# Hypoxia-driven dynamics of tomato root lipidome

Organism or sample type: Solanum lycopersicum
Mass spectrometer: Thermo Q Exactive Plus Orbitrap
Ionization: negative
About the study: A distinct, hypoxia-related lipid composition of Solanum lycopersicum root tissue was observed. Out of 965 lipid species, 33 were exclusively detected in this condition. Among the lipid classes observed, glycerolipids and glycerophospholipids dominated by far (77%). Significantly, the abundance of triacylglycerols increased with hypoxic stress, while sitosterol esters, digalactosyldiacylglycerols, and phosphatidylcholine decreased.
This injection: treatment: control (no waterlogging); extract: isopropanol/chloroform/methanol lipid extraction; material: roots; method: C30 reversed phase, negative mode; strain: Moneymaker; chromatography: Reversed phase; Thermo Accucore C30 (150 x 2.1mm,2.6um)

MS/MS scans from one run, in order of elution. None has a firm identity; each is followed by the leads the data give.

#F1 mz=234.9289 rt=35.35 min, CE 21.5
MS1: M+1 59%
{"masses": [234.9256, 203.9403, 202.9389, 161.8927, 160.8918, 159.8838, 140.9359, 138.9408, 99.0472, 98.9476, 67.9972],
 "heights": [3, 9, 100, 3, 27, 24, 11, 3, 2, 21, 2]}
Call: Reads as inorganic or metal-containing ion. Confidence 0.80.

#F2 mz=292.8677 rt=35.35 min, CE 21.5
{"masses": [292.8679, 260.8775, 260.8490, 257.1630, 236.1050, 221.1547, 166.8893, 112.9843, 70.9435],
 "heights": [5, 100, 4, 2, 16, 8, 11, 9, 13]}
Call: Reads as inorganic or metal-containing ion. Confidence 0.80.

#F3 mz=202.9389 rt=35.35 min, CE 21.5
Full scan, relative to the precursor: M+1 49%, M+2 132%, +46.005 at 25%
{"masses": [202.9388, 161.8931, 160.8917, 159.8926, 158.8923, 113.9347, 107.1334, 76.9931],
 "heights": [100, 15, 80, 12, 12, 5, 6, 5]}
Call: Reads as inorganic or metal-containing ion. Confidence 0.80.

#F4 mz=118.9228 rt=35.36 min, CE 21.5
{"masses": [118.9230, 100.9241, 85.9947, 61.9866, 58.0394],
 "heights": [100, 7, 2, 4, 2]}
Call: Reads as inorganic or metal-containing ion. Confidence 0.65.

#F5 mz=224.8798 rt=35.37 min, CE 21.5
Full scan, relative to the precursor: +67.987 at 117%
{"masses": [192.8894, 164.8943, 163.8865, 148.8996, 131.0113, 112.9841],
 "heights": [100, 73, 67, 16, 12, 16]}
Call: Reads as inorganic or metal-containing ion. Confidence 0.80.

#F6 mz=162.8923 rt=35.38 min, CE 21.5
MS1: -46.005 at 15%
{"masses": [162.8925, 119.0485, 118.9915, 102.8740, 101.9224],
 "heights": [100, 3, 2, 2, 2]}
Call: Reads as inorganic or metal-containing ion. This scan alone may not settle the call. Confidence 0.78.

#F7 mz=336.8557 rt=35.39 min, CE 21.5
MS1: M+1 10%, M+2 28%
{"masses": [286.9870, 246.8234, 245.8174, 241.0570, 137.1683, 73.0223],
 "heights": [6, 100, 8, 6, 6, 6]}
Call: Reads as inorganic or metal-containing ion. Confidence 0.65.

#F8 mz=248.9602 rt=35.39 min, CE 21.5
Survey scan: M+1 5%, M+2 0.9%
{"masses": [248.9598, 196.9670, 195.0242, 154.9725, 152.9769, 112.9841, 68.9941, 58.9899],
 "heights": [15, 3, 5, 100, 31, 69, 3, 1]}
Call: Reads as inorganic or metal-containing ion. Confidence 0.80.

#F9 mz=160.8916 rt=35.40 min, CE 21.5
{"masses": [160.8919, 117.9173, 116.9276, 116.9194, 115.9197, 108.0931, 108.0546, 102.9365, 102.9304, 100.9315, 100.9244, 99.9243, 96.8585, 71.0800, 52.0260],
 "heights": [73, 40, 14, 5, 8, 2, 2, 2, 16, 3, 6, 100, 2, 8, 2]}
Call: Reads as inorganic or metal-containing ion. Confidence 0.80. The spectrum may be mixed.

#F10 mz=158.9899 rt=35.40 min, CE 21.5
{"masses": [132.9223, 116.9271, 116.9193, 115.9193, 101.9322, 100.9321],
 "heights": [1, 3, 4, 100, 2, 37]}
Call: Reads as inorganic or metal-containing ion. Confidence 0.80. The spectrum may be mixed.

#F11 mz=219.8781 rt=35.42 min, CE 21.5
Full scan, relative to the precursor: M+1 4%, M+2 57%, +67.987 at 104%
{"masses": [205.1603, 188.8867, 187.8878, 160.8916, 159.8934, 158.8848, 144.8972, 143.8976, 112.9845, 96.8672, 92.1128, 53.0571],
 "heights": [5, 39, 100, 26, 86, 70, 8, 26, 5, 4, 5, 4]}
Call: Reads as inorganic or metal-containing ion. Confidence 0.80.

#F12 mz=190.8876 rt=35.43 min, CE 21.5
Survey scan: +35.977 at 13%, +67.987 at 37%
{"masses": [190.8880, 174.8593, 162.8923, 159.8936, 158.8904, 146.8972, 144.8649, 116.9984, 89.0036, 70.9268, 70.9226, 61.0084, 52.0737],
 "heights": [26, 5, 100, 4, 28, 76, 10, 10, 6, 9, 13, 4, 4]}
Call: Reads as inorganic or metal-containing ion. Confidence 0.80.

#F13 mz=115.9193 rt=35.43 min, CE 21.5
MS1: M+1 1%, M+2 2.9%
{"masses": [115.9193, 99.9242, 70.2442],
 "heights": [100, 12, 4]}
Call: Reads as inorganic or metal-containing ion. This scan alone may not settle the call. Confidence 0.78.

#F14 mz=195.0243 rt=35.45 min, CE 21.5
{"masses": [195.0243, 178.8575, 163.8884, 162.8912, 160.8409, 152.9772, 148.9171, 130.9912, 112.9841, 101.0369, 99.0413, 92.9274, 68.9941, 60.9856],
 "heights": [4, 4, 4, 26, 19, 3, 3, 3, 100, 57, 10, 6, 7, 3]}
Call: Reads as inorganic or metal-containing ion. Confidence 0.80. The spectrum may be mixed.

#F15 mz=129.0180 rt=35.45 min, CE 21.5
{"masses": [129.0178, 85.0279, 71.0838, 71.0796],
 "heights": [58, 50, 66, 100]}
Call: Reads as inorganic or metal-containing ion. This scan alone may not settle the call. Confidence 0.78. The spectrum may be mixed.
